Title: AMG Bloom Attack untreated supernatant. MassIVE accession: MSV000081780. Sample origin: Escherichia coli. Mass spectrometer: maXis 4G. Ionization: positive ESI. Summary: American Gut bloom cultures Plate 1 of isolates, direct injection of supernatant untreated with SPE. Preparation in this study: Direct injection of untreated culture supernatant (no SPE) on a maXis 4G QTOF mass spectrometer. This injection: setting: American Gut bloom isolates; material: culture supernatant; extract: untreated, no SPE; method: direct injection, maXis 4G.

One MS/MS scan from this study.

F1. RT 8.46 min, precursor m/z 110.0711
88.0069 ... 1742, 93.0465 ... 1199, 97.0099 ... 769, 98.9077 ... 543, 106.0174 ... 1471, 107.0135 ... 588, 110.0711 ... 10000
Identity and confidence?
Ion formula C5H8N3+; adduct and structure open. This scan alone may not settle the call.
